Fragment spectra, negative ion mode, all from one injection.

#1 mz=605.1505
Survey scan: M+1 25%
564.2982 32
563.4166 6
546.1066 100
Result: Ion formula probably C28H29O15-. This scan alone may not settle the call. Retention 2844 s. CE 35.

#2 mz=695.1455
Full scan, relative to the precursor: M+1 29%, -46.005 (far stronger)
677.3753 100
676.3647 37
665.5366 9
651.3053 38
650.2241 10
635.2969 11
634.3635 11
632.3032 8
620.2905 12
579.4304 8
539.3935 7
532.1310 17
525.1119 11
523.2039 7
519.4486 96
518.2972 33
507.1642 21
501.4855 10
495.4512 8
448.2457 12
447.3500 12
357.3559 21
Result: Ion formula probably C30H31O19-. This scan alone may not settle the call. Much of the strong signal is not assigned to this ion. Retention 2857 s. CE 35.

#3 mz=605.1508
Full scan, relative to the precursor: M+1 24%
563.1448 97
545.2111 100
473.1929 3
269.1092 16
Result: Ion formula probably C28H29O15-. This scan alone may not settle the call. Much of the strong signal is not assigned to this ion. Retention 2872 s. CE 35.

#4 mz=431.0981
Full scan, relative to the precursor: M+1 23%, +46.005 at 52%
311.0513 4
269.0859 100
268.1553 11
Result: Ion formula C21H19O10-; adduct and structure open. This scan alone may not settle the call. Retention 2863 s. CE 35.

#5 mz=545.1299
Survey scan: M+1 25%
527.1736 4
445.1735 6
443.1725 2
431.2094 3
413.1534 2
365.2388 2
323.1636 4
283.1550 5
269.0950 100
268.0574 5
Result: Ion formula probably C26H25O13-. Another ion of the same compound would help confirm this. Retention 2850 s. CE 35.

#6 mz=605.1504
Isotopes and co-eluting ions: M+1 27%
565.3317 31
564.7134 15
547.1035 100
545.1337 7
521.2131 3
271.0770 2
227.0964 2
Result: Ion formula probably C28H29O15-. This scan alone may not settle the call. Much of the strong signal is not assigned to this ion. Retention 2852 s. CE 35.

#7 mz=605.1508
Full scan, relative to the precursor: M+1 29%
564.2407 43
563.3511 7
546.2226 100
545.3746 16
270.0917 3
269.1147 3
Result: Ion formula probably C28H29O15-. This scan alone may not settle the call. Much of the strong signal is not assigned to this ion. Retention 2843 s. CE 35.

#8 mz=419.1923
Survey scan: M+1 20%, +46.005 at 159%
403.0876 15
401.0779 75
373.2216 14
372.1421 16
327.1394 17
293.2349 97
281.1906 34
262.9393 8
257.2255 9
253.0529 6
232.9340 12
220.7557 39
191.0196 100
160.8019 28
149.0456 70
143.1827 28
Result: Ion formula probably C19H31O10-. Another ion of the same compound would help confirm this. Much of the strong signal is not assigned to this ion. Retention 2840 s. CE 35.

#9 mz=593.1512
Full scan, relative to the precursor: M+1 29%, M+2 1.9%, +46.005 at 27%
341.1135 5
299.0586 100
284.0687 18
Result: Ion formula C27H29O15-; adduct and structure open. This scan alone may not settle the call. Retention 2855 s. CE 35.

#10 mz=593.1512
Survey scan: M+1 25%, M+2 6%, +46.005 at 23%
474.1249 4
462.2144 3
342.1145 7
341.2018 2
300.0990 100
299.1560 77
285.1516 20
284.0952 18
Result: Ion formula probably C27H29O15-. This scan alone may not settle the call. Retention 2865 s. CE 35.

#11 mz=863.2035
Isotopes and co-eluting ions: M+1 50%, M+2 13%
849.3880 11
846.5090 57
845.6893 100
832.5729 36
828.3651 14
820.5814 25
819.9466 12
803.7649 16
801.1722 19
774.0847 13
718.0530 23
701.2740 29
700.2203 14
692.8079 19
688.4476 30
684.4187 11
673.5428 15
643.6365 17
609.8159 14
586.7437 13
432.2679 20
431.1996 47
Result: Ion formula probably C42H39O20-. Much of the strong signal is not assigned to this ion. Retention 2871 s. CE 35.

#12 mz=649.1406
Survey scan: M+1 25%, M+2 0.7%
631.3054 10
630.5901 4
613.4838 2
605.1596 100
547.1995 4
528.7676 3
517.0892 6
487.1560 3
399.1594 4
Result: Formula candidates: C21H35N2O17P2-, score 0.45. Retention 2840 s. CE 35.

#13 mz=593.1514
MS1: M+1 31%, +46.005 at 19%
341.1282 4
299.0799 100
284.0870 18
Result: Ion formula C27H29O15-; adduct and structure open. This scan alone may not settle the call. Retention 2853 s. CE 35.

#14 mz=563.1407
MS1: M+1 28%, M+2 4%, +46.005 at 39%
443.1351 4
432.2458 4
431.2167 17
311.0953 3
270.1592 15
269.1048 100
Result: Ion formula probably C26H27O14-. This scan alone may not settle the call. Retention 2856 s. CE 35.

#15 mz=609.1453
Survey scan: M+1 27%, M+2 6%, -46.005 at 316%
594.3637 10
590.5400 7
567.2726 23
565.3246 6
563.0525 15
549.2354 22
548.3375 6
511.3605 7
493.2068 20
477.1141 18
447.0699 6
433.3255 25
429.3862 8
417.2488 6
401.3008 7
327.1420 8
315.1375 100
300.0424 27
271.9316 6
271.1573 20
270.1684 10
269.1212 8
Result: Ion formula probably C27H29O16-. This scan alone may not settle the call. Retention 2866 s. CE 35.

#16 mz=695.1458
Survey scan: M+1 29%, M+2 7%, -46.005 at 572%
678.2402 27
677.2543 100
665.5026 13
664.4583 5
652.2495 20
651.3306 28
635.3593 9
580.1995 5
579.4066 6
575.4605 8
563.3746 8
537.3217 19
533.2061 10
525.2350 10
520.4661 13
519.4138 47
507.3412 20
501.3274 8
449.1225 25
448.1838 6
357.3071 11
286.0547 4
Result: Ion formula probably C30H31O19-. This scan alone may not settle the call. Much of the strong signal is not assigned to this ion. Retention 2867 s. CE 35.

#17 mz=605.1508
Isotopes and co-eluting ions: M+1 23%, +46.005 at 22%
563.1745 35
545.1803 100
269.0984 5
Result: Ion formula probably C28H29O15-. This scan alone may not settle the call. Much of the strong signal is not assigned to this ion. Retention 2840 s. CE 35.

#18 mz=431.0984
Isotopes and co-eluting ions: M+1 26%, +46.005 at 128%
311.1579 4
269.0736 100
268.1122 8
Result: Ion formula C21H19O10-; adduct and structure open. This scan alone may not settle the call. Much of the strong signal is not assigned to this ion. Retention 2863 s. CE 35.

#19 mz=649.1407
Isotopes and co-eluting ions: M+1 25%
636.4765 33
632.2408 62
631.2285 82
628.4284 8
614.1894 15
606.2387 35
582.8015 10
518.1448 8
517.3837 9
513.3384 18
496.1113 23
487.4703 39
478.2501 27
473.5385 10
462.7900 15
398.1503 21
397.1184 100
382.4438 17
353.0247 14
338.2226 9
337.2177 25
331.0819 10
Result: Ion formula probably C29H29O17-. Another ion of the same compound would help confirm this. Much of the strong signal is not assigned to this ion. Retention 2873 s. CE 35.

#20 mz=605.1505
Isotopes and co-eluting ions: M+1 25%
565.0560 49
547.0709 100 C24H19O15-
545.2451 6
Result: Ion formula probably C28H29O15-. Retention 2853 s. CE 35.

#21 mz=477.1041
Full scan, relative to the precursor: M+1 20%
449.2591 2
387.0376 3
357.1798 22
329.0542 3
315.0719 32 C13H15O9-
314.0635 100 C13H14O9-•
299.0970 6
286.0837 3
285.1144 7 C17H17O4-
271.0863 5
151.0625 2
Result: Ion formula probably C22H21O12-. Retention 2858 s. CE 35.

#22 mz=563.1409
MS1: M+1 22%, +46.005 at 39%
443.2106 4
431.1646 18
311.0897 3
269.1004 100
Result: Ion formula probably C26H27O14-. This scan alone may not settle the call. Much of the strong signal is not assigned to this ion. Retention 2851 s. CE 35.

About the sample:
Listed for the study as a whole: Petroselinum crispum, blank sample
Acquired on: LTQ-FT (Thermo Fisher Scientific)
Run details: cultivar: Paramount; tissue: shoot; organism: Petroselinum crispum; treatment: greenhouse grown
Data set: LC-MS analysis of parsley
